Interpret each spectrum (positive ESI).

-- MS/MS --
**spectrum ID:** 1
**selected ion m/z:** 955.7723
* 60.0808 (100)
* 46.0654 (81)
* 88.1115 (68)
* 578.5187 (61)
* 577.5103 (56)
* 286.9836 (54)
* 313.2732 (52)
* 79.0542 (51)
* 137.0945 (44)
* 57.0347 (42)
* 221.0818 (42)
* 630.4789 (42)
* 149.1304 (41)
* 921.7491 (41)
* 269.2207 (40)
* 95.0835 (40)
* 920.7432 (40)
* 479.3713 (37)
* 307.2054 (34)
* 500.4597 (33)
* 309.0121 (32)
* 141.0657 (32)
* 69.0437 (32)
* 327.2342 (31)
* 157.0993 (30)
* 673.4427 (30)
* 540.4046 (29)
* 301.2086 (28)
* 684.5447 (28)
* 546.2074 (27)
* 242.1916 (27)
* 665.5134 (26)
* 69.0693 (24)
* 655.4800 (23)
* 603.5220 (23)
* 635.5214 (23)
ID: Small ions: 141.0657 C6H9N2O2+, 88.1115 C5H14N+, 79.0542 C6H7+, 69.0693 C5H9+, 60.0808 C3H10N+, 46.0654 C2H8N+.

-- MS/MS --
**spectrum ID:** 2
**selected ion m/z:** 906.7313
* 906.7195 (100) C54H101NO7P+ precursor
* 629.5474 (51) C41H73O4+
* 46.0649 (21) C2H8N+
* 333.1984 (12)
* 575.5002 (11) C37H67O4+
* 277.2141 (11)
* 184.0689 (11)
* 627.5240 (10)
* 74.0970 (10) C4H12N+
* 175.1420 (9)
* 219.1363 (8)
* 286.9900 (8)
* 664.4775 (7)
* 290.2430 (7)
* 647.5013 (7) C36H72O7P+
* 352.2461 (7) C20H34NO4+
* 607.4865 (6) C37H68O4P+
* 576.3507 (6)
* 829.6672 (6) C51H92NO5P+•
* 161.0407 (6)
* 630.5564 (5) C37H77NO4P+
* 615.4846 (5)
* 577.5072 (5)
* 589.4836 (5)
* 226.9461 (5)
* 283.0106 (5)
* 888.8141 (5)
* 185.0743 (4)
* 623.4448 (4) C36H64O6P+
* 283.2663 (4)
* 140.9258 (4)
* 93.0694 (4) C7H9+
* 279.2308 (4) C18H31O2+
* 451.3022 (4)
* 888.6389 (4)
* 531.4048 (4)
ID: Ion formula probably C54H101NO7P+. This spectrum alone may not be enough to confirm it. Confidence 0.50.

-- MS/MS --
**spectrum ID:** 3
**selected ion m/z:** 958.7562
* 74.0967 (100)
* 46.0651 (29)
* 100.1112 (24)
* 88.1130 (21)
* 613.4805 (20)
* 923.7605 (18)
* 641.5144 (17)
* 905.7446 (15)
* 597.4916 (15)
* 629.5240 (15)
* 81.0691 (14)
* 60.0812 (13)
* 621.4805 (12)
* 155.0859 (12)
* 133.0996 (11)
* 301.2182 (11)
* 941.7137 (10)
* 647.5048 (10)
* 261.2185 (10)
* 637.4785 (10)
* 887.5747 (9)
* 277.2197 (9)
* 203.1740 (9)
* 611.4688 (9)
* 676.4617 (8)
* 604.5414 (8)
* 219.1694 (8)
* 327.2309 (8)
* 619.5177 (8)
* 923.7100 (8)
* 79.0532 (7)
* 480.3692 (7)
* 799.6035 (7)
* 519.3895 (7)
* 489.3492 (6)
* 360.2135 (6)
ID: Small ions: 155.0859 C12H11+, 100.1112 C6H14N+, 81.0691 C6H9+, 74.0967 C4H12N+, 60.0812 C3H10N+, 46.0651 C2H8N+.

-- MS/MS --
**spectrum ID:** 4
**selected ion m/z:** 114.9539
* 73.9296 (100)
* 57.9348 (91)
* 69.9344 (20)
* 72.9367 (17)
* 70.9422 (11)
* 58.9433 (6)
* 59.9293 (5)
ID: Reads as inorganic or metal-containing ion. Confidence 0.80.

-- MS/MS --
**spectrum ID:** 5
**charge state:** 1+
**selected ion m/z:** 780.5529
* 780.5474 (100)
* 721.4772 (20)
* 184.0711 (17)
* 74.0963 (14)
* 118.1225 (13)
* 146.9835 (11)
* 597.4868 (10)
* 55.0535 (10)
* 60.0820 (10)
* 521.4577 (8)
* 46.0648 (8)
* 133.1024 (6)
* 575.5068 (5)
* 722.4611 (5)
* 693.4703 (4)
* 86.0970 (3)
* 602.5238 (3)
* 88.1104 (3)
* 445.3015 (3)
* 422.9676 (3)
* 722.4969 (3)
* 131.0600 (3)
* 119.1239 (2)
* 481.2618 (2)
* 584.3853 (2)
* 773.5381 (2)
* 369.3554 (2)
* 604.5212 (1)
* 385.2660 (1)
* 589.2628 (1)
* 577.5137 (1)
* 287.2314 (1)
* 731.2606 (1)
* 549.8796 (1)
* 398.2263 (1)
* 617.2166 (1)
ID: Small ions: 131.0600 C8H7N2+, 118.1225 C6H16NO+, 86.0970 C5H12N+, 74.0963 C4H12N+, 55.0535 C4H7+, 46.0648 C2H8N+.

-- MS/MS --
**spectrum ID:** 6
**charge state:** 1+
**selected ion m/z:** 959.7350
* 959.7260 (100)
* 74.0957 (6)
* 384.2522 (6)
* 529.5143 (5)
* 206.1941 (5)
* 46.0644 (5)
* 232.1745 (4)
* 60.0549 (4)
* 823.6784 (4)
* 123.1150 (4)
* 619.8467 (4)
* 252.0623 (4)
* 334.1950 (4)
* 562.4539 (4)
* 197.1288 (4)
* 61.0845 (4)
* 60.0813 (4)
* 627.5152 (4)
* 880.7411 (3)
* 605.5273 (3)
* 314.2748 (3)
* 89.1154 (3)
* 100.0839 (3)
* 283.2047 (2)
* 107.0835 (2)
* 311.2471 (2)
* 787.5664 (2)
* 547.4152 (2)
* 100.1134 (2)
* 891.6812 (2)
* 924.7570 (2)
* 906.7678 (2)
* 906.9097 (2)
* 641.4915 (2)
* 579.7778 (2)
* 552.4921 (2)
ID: Small ions: 74.0957 C4H12N+, 60.0813 C3H10N+, 46.0644 C2H8N+.

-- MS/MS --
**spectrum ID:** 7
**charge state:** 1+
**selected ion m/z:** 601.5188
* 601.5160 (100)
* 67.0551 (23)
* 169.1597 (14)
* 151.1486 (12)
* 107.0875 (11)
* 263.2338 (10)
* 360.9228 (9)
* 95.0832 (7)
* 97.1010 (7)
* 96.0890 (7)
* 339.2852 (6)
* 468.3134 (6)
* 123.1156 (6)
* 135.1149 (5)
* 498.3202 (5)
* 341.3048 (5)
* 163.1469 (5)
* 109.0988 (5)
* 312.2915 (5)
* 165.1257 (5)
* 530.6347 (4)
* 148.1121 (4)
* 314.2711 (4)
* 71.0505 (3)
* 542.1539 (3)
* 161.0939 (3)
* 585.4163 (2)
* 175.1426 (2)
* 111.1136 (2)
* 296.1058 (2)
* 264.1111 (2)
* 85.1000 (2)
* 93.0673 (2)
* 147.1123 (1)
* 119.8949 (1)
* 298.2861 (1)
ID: Ion formula probably C39H69O4+.

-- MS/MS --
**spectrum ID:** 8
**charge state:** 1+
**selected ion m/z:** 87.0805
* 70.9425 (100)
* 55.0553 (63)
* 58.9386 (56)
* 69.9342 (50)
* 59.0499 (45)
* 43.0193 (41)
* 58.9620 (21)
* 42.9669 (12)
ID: Ion formula probably C5H11O+. This spectrum alone may not be enough to confirm it. Much of the strong signal is not assigned to this ion.

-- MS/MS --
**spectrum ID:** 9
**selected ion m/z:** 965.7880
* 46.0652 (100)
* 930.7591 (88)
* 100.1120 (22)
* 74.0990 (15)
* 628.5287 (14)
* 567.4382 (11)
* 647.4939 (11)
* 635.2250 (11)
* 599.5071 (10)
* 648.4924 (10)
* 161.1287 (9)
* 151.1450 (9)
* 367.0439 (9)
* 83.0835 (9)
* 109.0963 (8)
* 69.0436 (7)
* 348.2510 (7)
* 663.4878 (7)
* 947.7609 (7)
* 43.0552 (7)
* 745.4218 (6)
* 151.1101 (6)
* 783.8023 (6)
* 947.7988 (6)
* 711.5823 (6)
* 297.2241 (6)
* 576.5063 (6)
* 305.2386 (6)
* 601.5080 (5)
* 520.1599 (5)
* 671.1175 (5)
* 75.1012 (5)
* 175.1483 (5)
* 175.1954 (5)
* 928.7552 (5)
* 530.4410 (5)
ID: Small ions: 100.1120 C6H14N+, 46.0652 C2H8N+.

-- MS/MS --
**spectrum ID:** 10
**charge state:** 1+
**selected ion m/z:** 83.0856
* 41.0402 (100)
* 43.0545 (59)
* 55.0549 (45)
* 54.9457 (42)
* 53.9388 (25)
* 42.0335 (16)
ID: Ion formula probably C6H11+. This spectrum alone may not be enough to confirm it. Much of the strong signal is not assigned to this ion.

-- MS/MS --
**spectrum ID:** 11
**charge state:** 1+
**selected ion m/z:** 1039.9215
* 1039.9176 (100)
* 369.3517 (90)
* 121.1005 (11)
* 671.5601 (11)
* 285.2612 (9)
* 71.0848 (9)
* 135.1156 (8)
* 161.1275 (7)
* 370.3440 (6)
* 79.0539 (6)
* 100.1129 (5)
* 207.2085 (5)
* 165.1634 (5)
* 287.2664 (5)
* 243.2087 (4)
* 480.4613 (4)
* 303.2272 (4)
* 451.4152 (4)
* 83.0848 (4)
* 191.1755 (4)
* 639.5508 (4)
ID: Small ions: 165.1634 C12H21+, 121.1005 C9H13+, 79.0539 C6H7+, 71.0848 C5H11+.

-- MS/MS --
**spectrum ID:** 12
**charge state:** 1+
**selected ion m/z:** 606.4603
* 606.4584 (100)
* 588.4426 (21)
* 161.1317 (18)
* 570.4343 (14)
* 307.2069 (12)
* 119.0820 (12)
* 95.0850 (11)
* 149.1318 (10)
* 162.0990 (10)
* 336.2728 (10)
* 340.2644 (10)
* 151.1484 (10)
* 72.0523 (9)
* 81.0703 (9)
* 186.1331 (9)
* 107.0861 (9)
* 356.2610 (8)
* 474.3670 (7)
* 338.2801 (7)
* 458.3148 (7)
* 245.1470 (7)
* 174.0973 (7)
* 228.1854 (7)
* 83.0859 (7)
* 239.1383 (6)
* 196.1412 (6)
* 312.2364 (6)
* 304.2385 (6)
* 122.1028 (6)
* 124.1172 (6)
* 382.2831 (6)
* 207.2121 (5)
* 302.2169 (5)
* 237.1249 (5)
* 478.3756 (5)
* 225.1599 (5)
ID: Small ions: 161.1317 C12H17+, 151.1484 C11H19+, 149.1318 C11H17+, 107.0861 C8H11+, 95.0850 C7H11+, 83.0859 C6H11+, 81.0703 C6H9+.

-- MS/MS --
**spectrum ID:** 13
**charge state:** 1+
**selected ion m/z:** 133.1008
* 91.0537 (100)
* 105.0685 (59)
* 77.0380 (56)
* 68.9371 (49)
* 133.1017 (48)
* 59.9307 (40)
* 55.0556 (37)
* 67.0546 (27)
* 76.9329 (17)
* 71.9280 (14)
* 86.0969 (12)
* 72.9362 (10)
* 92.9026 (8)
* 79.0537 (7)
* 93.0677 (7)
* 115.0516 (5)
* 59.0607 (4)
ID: Mass differences fit C3H6 to 91.0537, C4H8 to 77.0380. Small ions: 91.0537 C7H7+, 79.0537 C6H7+, 77.0380 C6H5+, 67.0546 C5H7+. Possible markers: 91.0537 (benzyl or tropylium).

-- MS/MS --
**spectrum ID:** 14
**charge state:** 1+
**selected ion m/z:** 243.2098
* 201.1602 (100)
* 133.1009 (94) C10H13+
* 107.0855 (61) C8H11+
* 93.0699 (61) C7H9+
* 147.1169 (60) C11H15+ (C7H12 lost)
* 67.0539 (53) C5H7+
* 161.1343 (41)
* 119.0846 (39) C9H11+
* 79.0546 (34) C6H7+
* 145.0973 (30)
* 51.9403 (30)
* 187.1446 (29)
* 95.0842 (21)
* 83.0840 (20)
* 182.8537 (19)
* 105.0720 (16)
* 81.0683 (16)
* 166.8744 (15)
* 226.0789 (15)
* 135.1120 (10)
* 151.9024 (9)
* 105.1189 (7)
* 227.0192 (6)
ID: Ion formula C18H27+; adduct and structure open. Confidence 0.92.

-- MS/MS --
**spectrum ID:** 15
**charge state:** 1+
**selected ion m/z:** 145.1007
* 57.9349 (100)
* 105.0690 (64) C8H9+ (C3H4 lost)
* 130.0766 (44) C10H10+•
* 84.9442 (29)
* 117.0707 (25) C9H9+ (C2H4 lost)
* 143.0821 (20)
* 145.0977 (20)
* 67.0543 (20) C5H7+ (C6H6 lost)
* 115.0532 (19) C9H7+ (C2H6 lost)
* 116.0616 (18) C9H8+•
* 91.0540 (17) C7H7+ (C4H6 lost)
* 52.9473 (15)
* 88.9320 (15)
* 60.9388 (14)
* 53.0385 (14) C4H5+ (C7H8 lost)
* 65.0390 (13) C5H5+ (C6H8 lost)
* 99.9665 (12)
* 55.9352 (10)
* 98.9868 (9)
* 68.9327 (7)
* 90.0400 (7)
* 56.0492 (6)
* 58.9437 (5)
* 68.9436 (5)
* 51.9400 (4)
ID: Ion formula probably C11H13+. Confidence 0.81.

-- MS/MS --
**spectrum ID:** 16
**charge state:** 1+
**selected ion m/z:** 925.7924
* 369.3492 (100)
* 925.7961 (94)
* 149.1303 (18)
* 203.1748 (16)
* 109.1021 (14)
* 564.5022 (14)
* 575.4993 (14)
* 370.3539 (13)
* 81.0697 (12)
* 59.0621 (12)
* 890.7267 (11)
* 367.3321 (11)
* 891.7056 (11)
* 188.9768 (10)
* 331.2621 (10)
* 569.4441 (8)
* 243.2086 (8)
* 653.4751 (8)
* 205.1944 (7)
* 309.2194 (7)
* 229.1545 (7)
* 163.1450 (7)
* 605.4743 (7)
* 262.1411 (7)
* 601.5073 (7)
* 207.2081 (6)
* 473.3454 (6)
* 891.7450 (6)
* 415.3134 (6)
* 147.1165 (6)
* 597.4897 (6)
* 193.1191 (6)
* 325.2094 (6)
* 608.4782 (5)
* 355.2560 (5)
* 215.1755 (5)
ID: Small ions: 147.1165 C11H15+, 81.0697 C6H9+.

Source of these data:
Organism or sample type: Homo sapiens
Instrument: 6545 Q-TOF LC/MS
Data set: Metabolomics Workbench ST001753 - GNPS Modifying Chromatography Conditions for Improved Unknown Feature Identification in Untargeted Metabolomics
